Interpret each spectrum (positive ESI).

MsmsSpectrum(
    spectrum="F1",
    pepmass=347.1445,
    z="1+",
    peaks=[(72.0816, 36, "C4H10N+"), (130.0504, 44, "C5H8NO3+"), (136.0621, 66), (147.0769, 38, "C5H11N2O3+"), (186.0764, 35, "C8H12NO4+"), (215.1041, 46, "C9H15N2O4+"), (218.0244, 74), (236.0348, 74), (239.1035, 34, "C11H15N2O4+"), (273.0670, 37), (329.0883, 42), (329.1371, 77), (330.1196, 85, "C14H20NO8+ loss of NH3"), (347.1472, 100, "C14H23N2O8+ precursor")]
)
Ion formula probably C14H23N2O8+. This scan alone may not settle the call. Confidence 0.68. Elutes at 177 s.

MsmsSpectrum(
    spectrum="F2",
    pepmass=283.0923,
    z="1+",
    peaks=[(70.0660, 2, "C4H8N+"), (84.0452, 2, "C4H6NO+"), (96.0451, 7, "C5H6NO+"), (97.0291, 2, "C5H5O2+"), (136.0398, 3, "C7H6NO2+"), (137.0464, 3), (146.0819, 2, "C6H12NO3+"), (154.0504, 2, "C7H8NO3+"), (169.0363, 17), (220.1089, 2), (237.0878, 22, "C11H13N2O4+ loss of CH2O2"), (265.0570, 9), (266.0631, 2), (283.0954, 100, "C12H15N2O6+ precursor")]
)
Ion C12H15N2O6+, likely [M+H]+ of C12H14N2O6; structure open. Likely class: Carboxylic acids and derivatives. Confidence 0.82. Elutes at 176 s.

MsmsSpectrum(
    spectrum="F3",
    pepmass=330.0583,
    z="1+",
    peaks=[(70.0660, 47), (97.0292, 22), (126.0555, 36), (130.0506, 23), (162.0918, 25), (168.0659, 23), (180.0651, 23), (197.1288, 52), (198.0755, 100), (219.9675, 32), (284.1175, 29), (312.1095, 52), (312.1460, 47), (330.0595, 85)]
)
Low-mass fragments fit 130.0506 C5H8NO3+, 126.0555 C6H8NO2+, 97.0292 C5H5O2+, 70.0660 C4H8N+. Often a marker: 70.0660 (proline immonium); isomers are possible. Elutes at 176 s.

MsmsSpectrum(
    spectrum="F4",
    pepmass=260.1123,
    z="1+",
    peaks=[(81.0343, 10, "C5H5O+"), (84.0452, 23, "C4H6NO+"), (84.0815, 5, "C5H10N+"), (85.0484, 12), (130.0503, 100, "C5H8NO3+"), (131.0540, 84), (132.0552, 4), (214.1277, 7), (242.1040, 6, "C11H16NO5+ loss of H2O"), (260.1151, 6, "C11H18NO6+ precursor")]
)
Ion C11H18NO6+, likely [M+H]+ of C11H17NO6; structure open. Confidence 0.72. Elutes at 176 s.

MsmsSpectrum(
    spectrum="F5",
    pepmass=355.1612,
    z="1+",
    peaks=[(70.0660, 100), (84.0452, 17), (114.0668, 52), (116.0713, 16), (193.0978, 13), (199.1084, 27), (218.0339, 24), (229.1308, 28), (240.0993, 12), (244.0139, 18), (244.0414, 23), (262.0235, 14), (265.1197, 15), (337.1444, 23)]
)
Low-mass fragments fit 116.0713 C5H10NO2+, 114.0668 C4H8N3O+, 84.0452 C4H6NO+, 70.0660 C4H8N+. Often a marker: 84.0452 (glutamate or glutamine fragment), 70.0660 (proline immonium); isomers are possible. Candidate ion formulas, none certain: C15H23N4O6+ 0.11. Elutes at 177 s.

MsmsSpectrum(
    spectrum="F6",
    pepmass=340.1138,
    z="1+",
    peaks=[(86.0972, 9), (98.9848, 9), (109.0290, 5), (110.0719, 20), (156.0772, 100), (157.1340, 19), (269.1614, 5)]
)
Candidate ion formulas, none certain: C14H18N3O7+ 0.59. The first would be C14H17N3O7 as [M+H]+. Under C14H18N3O7+: peaks explained: 156.0772 C6H10N3O2+, 110.0719 C5H8N3+, 109.0290 C6H5O2+, 86.0972 C5H12N+. Elutes at 176 s.

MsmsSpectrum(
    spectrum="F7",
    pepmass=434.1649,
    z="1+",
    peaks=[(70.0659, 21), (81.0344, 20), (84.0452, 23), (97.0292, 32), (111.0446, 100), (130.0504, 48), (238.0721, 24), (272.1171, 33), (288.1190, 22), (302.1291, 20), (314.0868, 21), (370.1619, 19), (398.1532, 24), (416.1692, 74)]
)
Low-mass fragments fit 130.0504 C5H8NO3+, 111.0446 C6H7O2+, 97.0292 C5H5O2+, 84.0452 C4H6NO+, 81.0344 C5H5O+, 70.0659 C4H8N+. Often a marker: 84.0452 (glutamate or glutamine fragment), 70.0659 (proline immonium); isomers are possible. Elutes at 177 s.

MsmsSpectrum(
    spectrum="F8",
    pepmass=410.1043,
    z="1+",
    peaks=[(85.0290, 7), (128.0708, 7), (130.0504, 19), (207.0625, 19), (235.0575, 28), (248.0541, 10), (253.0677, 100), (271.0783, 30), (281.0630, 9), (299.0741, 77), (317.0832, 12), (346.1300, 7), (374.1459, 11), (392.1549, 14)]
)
Precursor loses C6H10O5 to 248.0541. Low-mass fragments fit 130.0504 C5H8NO3+, 128.0708 C6H10NO2+, 85.0290 C4H5O2+. Candidate ion formulas, none certain: C13H20N3O12+ 0.23; C20H19F3NO3S+ 0.12. Elutes at 176 s.

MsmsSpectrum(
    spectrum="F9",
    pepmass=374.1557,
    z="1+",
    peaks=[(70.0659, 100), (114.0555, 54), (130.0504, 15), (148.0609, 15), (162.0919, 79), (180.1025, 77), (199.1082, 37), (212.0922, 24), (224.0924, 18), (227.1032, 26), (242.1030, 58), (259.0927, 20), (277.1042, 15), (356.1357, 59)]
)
Candidate ion formulas, none certain: C15H24N3O8+ 0.84. Under C15H24N3O8+: fragments: 277.1042 C10H17N2O7+, 259.0927 C10H15N2O6+, 242.1030 C11H16NO5+, 227.1032 C10H15N2O4+, 224.0924 C11H14NO4+, 212.0922 C10H14NO4+, 199.1082 C9H15N2O3+, 180.1025 C10H14NO2+, 162.0919 C10H12NO+, 148.0609 C5H10NO4+, 130.0504 C5H8NO3+, 114.0555 C5H8NO2+, 70.0659 C4H8N+. Elutes at 176 s.

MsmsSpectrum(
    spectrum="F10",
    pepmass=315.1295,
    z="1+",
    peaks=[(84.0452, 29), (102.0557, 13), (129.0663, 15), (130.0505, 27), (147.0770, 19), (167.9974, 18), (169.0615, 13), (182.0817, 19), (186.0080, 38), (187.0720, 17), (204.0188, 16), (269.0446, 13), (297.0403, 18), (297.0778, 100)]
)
Low-mass fragments fit 169.0615 C7H9N2O3+, 147.0770 C5H11N2O3+, 130.0505 C5H8NO3+, 129.0663 C5H9N2O2+, 102.0557 C4H8NO2+, 84.0452 C4H6NO+. Often a marker: 84.0452 (glutamate or glutamine fragment); isomers are possible. Elutes at 177 s.

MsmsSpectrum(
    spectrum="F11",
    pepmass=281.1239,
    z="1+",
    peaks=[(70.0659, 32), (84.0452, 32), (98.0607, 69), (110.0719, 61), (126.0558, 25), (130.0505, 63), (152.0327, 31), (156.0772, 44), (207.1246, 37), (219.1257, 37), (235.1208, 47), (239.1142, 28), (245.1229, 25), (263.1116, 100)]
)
Precursor loses C2H2O to 239.1142, CH2O2 to 235.1208, C2H2O3 to 207.1246. Low-mass fragments fit 156.0772 C6H10N3O2+, 130.0505 C5H8NO3+, 126.0558 C6H8NO2+, 110.0719 C5H8N3+, 98.0607 C5H8NO+, 84.0452 C4H6NO+, 70.0659 C4H8N+. Often a marker: 110.0719 (histidine immonium), 84.0452 (glutamate or glutamine fragment), 70.0659 (proline immonium); isomers are possible. Elutes at 177 s.

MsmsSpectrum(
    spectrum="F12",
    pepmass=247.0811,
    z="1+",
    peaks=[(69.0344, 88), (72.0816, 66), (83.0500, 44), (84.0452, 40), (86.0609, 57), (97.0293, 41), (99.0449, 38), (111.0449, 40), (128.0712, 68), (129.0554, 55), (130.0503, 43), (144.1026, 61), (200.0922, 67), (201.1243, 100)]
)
Low-mass fragments fit 130.0503 C5H8NO3+, 129.0554 C6H9O3+, 128.0712 C6H10NO2+, 111.0449 C6H7O2+, 99.0449 C5H7O2+, 97.0293 C5H5O2+, 86.0609 C4H8NO+, 84.0452 C4H6NO+, 83.0500 C5H7O+, 72.0816 C4H10N+, 69.0344 C4H5O+. Often a marker: 84.0452 (glutamate or glutamine fragment); isomers are possible. Elutes at 176 s.

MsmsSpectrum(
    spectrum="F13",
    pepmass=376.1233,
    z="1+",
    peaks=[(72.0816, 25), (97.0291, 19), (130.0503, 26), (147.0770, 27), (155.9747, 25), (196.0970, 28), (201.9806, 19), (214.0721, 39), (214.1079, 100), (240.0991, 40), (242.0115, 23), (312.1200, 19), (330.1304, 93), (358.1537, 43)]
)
Precursor loses C6H10O5 to 214.0721. Low-mass fragments fit 147.0770 C5H11N2O3+, 130.0503 C5H8NO3+, 97.0291 C5H5O2+, 72.0816 C4H10N+. Elutes at 176 s.

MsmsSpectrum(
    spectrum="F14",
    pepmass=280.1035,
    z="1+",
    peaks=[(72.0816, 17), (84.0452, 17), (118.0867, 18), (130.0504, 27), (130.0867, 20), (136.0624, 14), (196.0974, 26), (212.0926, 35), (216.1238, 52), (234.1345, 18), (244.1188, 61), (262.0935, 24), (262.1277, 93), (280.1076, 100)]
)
Precursor loses H2O to 262.0935. Low-mass fragments fit 136.0624 C5H6N5+, 130.0867 C6H12NO2+, 130.0504 C5H8NO3+, 118.0867 C5H12NO2+, 84.0452 C4H6NO+, 72.0816 C4H10N+. Often a marker: 84.0452 (glutamate or glutamine fragment); isomers are possible. Elutes at 177 s.

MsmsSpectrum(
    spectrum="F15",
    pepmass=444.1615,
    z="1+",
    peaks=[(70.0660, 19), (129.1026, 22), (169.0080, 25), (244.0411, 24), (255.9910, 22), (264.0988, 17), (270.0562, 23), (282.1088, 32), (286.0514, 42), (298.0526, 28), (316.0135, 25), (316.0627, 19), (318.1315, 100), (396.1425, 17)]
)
Precursor loses C6H12O6 to 264.0988. Low-mass fragments fit 129.1026 C6H13N2O+, 70.0660 C4H8N+. Often a marker: 70.0660 (proline immonium); isomers are possible. Elutes at 177 s.

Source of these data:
Source given for the study: cereal vinegar sediment (food)
Mass spectrometer: Q Exactive HF-X
Method: positive mode, HSS T3, Q Exactive HF-X
Material: cereal vinegar sediment
Extract: 80% methanol
Data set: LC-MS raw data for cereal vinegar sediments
Tags: cereal vinegar sediment, LC-MS
